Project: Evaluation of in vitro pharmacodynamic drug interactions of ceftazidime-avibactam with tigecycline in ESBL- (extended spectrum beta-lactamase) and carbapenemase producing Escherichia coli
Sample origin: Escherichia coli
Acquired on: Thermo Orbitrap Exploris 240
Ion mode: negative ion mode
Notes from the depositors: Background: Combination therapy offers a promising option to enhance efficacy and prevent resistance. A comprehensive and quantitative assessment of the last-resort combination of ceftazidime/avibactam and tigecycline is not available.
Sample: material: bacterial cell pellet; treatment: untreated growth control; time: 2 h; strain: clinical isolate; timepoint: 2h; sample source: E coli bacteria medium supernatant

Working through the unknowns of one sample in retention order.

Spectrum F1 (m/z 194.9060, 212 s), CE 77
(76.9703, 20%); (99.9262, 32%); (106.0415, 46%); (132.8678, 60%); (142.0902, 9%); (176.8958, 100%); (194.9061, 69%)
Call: Reads as inorganic or metal-containing ion. (p = 0.80) The spectrum may be mixed.

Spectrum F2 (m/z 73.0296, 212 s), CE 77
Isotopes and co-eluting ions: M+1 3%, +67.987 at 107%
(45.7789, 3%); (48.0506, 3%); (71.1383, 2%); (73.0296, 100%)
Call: Ion formula C3H5O2-; adduct and structure open. This scan alone may not settle the call.

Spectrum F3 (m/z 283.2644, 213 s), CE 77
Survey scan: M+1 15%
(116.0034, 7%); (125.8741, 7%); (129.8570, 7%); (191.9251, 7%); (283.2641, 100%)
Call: Ion formula C18H35O2-; adduct and structure open.

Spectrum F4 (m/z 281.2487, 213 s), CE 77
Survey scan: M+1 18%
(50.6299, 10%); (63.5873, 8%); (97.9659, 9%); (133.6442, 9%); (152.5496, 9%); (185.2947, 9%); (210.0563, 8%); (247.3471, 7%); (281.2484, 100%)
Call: Ion formula C18H33O2-; adduct and structure open. This scan alone may not settle the call.

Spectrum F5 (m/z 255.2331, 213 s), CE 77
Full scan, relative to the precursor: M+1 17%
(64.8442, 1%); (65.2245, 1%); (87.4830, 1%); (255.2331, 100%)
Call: Ion formula C16H31O2-; adduct and structure open. This scan alone may not settle the call.

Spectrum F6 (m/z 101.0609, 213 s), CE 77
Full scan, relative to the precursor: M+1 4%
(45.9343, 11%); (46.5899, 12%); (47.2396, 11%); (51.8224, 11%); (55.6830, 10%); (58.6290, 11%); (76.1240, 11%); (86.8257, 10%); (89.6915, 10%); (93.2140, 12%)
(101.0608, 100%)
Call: Ion formula C5H9O2-; adduct and structure open. This scan alone may not settle the call.

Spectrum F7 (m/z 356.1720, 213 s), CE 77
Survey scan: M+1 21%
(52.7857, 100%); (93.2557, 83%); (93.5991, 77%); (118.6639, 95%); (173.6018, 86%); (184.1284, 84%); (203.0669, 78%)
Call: Ion formula probably C17H26NO7-. This scan alone may not settle the call. Some main peaks are unassigned, so the spectrum may be mixed.

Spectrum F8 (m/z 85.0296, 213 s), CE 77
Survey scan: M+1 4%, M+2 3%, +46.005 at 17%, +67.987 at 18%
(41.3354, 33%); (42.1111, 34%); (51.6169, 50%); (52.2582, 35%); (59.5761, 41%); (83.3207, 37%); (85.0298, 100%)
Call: Ion formula C4H5O2-; adduct and structure open. This scan alone may not settle the call. Some main peaks are unassigned, so the spectrum may be mixed.

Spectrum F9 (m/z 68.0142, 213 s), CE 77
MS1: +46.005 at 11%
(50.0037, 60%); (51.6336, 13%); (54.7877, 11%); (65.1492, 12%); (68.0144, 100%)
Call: Ion C3H2NO-, likely [M-H]- of C3H3NO; structure open. This scan alone may not settle the call. (p = 0.86).
Peaks: 50.0037: C3N-; 68.0144: C3H2NO- (precursor)

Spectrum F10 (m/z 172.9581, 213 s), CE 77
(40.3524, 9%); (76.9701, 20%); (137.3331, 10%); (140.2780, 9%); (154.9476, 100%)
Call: Ion formula C2H5O5S2-; adduct and structure open. This scan alone may not settle the call. (p = 0.91) The spectrum may be mixed.
Peaks: 76.9701: CHO2S-; 154.9476: C2H3O4S2-

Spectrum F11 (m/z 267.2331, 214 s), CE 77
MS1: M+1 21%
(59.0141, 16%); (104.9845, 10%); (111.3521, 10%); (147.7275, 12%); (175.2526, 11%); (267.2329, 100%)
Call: Ion formula C17H31O2-; adduct and structure open. This scan alone may not settle the call.

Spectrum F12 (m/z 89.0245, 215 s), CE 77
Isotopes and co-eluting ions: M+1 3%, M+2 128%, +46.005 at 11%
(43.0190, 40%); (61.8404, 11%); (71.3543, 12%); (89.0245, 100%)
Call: Ion formula C3H5O3-; adduct and structure open. This scan alone may not settle the call. (p = 0.98).
Peaks: 43.0190: C2H3O-; 89.0245: C3H5O3- (precursor)

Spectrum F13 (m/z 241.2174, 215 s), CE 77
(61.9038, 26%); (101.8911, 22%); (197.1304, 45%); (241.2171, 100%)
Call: Ion formula C15H29O2-; adduct and structure open. The spectrum may be mixed.

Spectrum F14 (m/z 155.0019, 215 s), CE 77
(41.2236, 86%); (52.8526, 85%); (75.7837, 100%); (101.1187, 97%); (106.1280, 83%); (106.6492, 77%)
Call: Ion formula probably C3H7O5S-. This scan alone may not settle the call. Some main peaks are unassigned, so the spectrum may be mixed.

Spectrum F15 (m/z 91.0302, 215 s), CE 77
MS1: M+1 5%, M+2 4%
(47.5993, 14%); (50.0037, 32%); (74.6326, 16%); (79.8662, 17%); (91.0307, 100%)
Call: Ion formula C5H3N2-; adduct and structure open. This scan alone may not settle the call.

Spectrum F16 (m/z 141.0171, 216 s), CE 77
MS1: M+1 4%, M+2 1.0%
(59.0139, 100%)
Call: Ion formula probably C4H6NaO4-. This ion alone may not settle the call. (p = 0.87).
Peaks: 59.0139: C2H3O2-

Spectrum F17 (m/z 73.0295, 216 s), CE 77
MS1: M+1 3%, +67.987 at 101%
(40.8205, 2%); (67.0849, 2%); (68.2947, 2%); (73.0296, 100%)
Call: Ion formula C3H5O2-; adduct and structure open. This scan alone may not settle the call.

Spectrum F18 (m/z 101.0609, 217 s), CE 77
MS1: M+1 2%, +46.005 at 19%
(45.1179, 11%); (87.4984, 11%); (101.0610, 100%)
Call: Ion formula probably C5H9O2-. This scan alone may not settle the call.

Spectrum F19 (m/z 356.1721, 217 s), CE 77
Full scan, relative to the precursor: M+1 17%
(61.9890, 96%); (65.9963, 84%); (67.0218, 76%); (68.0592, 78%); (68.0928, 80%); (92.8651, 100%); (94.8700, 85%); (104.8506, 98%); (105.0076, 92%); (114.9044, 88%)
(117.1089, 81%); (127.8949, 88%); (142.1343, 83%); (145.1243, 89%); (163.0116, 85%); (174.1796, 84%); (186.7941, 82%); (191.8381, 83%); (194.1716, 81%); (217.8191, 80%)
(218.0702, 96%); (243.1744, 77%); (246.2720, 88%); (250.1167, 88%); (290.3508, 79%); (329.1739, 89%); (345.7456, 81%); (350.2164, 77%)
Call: Ion formula probably C17H26NO7-. This scan alone may not settle the call. Some main peaks are unassigned, so the spectrum may be mixed.
